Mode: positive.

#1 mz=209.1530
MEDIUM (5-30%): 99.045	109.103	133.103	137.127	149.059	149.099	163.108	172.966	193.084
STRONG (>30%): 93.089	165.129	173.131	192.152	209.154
The ion is C13H21O2+. This scan alone may not settle the call. Retention 3.5 min.

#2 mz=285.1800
MEDIUM (5-30%): 100.081	101.072 [C4H9N2O+]	102.065	131.053	139.109	267.120	268.156 [C14H22NO4+]	269.152 [C13H21N2O4+]
STRONG (>30%): 111.081 [C7H11O+]	129.067 [C5H9N2O2+]	130.050 [C5H8NO3+]	147.074	157.097 [C7H13N2O2+]	285.183 [C14H25N2O4+ (precursor)]
Ion C14H25N2O4+, likely [M+H]+ of C14H24N2O4; structure open. Likely class: Carboxylic acids and derivatives. Retention 3.5 min.

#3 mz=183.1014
MEDIUM (5-30%): 99.046 [C5H7O2+]	99.079 [C6H11O+]	107.087 [C8H11+]	109.099	110.104	113.061 [C6H9O2+]	119.088	123.079 [C8H11O+]	137.097 [C9H13O+]	149.081
STRONG (>30%): 95.086 [C7H11+]	155.106 [C9H15O2+]	165.090 [C10H13O2+]	183.100 [C10H15O3+ (precursor)]
Ion C10H15O3+, likely [M+H]+ of C10H14O3; structure open. Retention 3.6 min.
Chance of each structure for C10H14O3 [M+H]+: 5% C=C1C(O)CC2OC(=O)C1C2(C)C; 5% 3-acetyl-5-ethyl-4,5-dimethylfuran-2-one, CCC1(C)OC(=O)C(C(C)=O)=C1C; 3% 3-oxaspiro[5.5]undecane-2,4-dione, O=C1CC2(CCCCC2)CC(=O)O1; 87% none of these

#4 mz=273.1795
MEDIUM (5-30%): 101.061 [C5H9O2+]	131.053	148.059 [C5H10NO4+]	183.099	209.190	213.091	227.173 [C12H23N2O2+]	231.133 [C10H19N2O4+]	251.102	256.138
STRONG (>30%): 129.065 [C5H9N2O2+]	130.051 [C5H8NO3+]	147.076 [C5H11N2O3+]	273.180 [C13H25N2O4+ (precursor)]
Tentatively N-octanoylglutamine, CCCCCCCC(=O)NC(CCC(N)=O)C(=O)O or a related isomer (C13H24N2O4, [M+H]+). Likely class: Carboxylic acids and derivatives. Retention 3.5 min.
Chance of each structure for C13H24N2O4 [M+H]+: 41% N-octanoylglutamine, CCCCCCCC(=O)NC(CCC(N)=O)C(=O)O; 59% none of these

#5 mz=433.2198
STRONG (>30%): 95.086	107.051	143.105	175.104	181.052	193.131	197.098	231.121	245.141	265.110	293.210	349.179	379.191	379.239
Ion formula probably C24H33O7+. This scan alone may not settle the call. Some main peaks are unassigned, so the spectrum may be mixed. Retention 3.6 min.

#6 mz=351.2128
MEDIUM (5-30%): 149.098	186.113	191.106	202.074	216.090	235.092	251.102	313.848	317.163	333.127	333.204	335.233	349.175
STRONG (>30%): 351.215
Ion formula probably C20H31O5+. This scan alone may not settle the call. Retention 3.4 min.

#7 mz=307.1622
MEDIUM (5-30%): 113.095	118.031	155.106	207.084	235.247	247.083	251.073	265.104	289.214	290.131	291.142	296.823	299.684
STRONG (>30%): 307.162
The ion is C14H24N2NaO4+. Another ion of the same compound would help confirm this. Retention 3.6 min.

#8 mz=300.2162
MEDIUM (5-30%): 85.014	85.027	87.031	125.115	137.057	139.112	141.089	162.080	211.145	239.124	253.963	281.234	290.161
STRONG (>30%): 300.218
Ion formula probably C16H30NO4+. This scan alone may not settle the call. Some main peaks are unassigned, so the spectrum may be mixed. Retention 3.7 min.

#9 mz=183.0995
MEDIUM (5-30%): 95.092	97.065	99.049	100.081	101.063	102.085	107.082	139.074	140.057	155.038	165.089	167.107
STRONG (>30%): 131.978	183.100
Ion formula probably C10H15O3+. This scan alone may not settle the call. Some main peaks are unassigned, so the spectrum may be mixed. Retention 3.4 min.

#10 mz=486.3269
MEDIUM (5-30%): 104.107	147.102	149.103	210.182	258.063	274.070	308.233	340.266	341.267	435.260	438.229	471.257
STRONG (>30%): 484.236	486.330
Small ions: 104.107 C5H14NO+. Commonly read as 104.107 (choline), though other structures fit. Retention 3.7 min.

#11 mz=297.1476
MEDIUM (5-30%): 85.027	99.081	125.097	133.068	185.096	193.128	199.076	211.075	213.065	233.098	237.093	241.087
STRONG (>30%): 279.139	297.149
Ion formula probably C19H21O3+. Retention 3.3 min.

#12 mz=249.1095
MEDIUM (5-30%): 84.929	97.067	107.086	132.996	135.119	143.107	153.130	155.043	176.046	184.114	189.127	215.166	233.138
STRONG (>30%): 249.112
The ion is C12H18NaO4+. Another ion of the same compound would help confirm this. Some main peaks are unassigned, so the spectrum may be mixed. Retention 3.7 min.

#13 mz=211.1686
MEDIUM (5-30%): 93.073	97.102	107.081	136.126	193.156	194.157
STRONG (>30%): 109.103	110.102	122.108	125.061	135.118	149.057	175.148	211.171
The ion is C13H23O2+. Retention 3.6 min.

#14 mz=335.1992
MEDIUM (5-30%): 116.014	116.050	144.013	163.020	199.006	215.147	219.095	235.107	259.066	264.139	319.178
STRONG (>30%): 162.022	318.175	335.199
Precursor loses NH3 to 318.175. Ranked ion formulas (unconfirmed): C15H31N2O4S+ 0.66. The first would be C15H30N2O4S as [M+H]+. Assuming C15H31N2O4S+: fragments: 318.175 C15H28NO4S+, 219.095 C12H15N2S+, 215.147 C12H23OS+, 162.022 C5H8NO3S+, 144.013 C5H6NO2S+, 116.050 C8H6N+. Retention 3.6 min.

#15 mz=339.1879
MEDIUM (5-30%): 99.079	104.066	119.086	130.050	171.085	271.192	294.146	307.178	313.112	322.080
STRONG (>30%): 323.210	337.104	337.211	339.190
The ion is C15H28N2NaO5+. Another ion of the same compound would help confirm this. Retention 3.7 min.

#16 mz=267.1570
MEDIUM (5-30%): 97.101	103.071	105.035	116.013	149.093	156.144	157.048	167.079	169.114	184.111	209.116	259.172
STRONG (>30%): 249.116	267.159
The ion is C15H23O4+. This scan alone may not settle the call. Some main peaks are unassigned, so the spectrum may be mixed. Retention 3.5 min.

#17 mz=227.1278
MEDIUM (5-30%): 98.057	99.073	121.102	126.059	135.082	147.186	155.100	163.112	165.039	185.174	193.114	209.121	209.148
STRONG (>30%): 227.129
Ion formula probably C12H19O4+. Retention 3.7 min.

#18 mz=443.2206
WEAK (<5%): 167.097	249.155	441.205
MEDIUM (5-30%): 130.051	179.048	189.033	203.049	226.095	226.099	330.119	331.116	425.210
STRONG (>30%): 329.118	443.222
Not annotated. Retention 3.5 min.

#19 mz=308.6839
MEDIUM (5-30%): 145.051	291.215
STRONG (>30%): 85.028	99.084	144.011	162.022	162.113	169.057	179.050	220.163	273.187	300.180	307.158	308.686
No annotation. Retention 3.7 min.

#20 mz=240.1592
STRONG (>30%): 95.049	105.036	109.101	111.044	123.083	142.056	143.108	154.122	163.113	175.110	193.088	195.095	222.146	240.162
Ion formula probably C13H22NO3+. Retention 3.5 min.

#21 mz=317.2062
MEDIUM (5-30%): 101.071 [C4H9N2O+]	104.107 [C5H14NO+]	129.068 [C10H9+]	153.129 [C10H17O+]	154.137	254.173 [C14H24NO3+]	272.194	282.172 [C15H24NO4+]	283.173	300.192
STRONG (>30%): 130.051 [C5H8NO3+]	147.076 [C5H11N2O3+]	299.196 [C15H27N2O4+]	317.208 [C15H29N2O5+ (precursor)]
Ion C15H29N2O5+, likely [M+H]+ of C15H28N2O5; structure open. Likely class: Carboxylic acids and derivatives. Retention 3.6 min.

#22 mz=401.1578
MEDIUM (5-30%): 217.086 [C13H13O3+]	245.140	247.095 [C14H15O4+]	316.096	339.128	371.147 [C21H23O6+]
STRONG (>30%): 167.069 [C9H11O3+]	276.080	315.086 [C17H15O6+]	330.110	337.105 [C20H17O5+]	343.116 [C19H19O6+]	353.104 [C20H17O6+]	383.150 [C22H23O6+]
Ion formula probably C22H25O7+. Retention 3.6 min.

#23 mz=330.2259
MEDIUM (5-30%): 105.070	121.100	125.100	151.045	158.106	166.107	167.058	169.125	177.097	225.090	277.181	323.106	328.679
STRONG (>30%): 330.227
Ion formula probably C17H32NO5+. This scan alone may not settle the call. Some main peaks are unassigned, so the spectrum may be mixed. Retention 3.4 min.

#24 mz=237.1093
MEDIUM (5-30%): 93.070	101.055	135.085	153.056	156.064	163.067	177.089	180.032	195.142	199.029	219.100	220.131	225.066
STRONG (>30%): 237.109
Ion formula probably C11H18NaO4+. Another ion of the same compound would help confirm this. Retention 3.5 min.

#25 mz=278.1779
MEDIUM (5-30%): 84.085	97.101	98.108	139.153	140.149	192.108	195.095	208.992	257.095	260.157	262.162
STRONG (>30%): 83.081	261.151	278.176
The ion is C13H28NO3S+. This scan alone may not settle the call. Retention 3.7 min.

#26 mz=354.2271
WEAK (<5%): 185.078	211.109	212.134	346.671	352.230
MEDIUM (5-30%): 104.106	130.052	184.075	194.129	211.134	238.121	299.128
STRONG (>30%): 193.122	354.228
Small ions: 104.106 C5H14NO+. Commonly read as 104.106 (choline), though other structures fit. Retention 3.5 min.

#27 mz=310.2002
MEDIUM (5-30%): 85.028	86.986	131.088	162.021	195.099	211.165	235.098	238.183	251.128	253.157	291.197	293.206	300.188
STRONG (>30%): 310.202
Ion formula probably C17H28NO4+. This scan alone may not settle the call. Retention 3.5 min.

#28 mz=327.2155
STRONG (>30%): 125.098	141.126 [C9H17O+]	151.040 [C8H7O3+]	169.122 [C10H17O2+]	185.120	194.074	209.155 [C13H21O2+]	221.154 [C14H21O2+]	227.168	247.119	264.071	291.194 [C18H27O3+]	318.143	327.214 [C18H31O5+ (precursor)]
Ion formula probably C18H31O5+. This scan alone may not settle the call. Retention 3.4 min.

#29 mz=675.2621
MEDIUM (5-30%): 137.061 [C8H9O2+]	145.060	152.043	163.076 [C10H11O2+]	169.050 [C8H9O4+]	295.078 [C21H11O2+]	307.167 [C21H23O2+]	314.097	327.166 [C13H27O9+]	331.107	343.102 [C15H19O9+]	382.156
STRONG (>30%): 151.039 [C8H7O3+]	313.092 [C14H17O8+]
Ion formula probably C34H43O14+. Retention 3.5 min.
Chance of each structure for C34H42O14 [M+H]+: 19% COc1cc(CC(CO)C(CO)Cc2ccc(OC3OC(COC(=O)c4ccc(O)c(OC)c4)C(O)C(O)C3O)c(OC)c2)ccc1O; 81% none of these

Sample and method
Organism: Homo sapiens
Mass spectrometer: maXis
Sample: material: skin swab, armpit; clinical group: healthy; time: Week 9; method: reverse phase C18, positive ESI, Maxis Impact II
Data set: Lululemon clothes study
Accession: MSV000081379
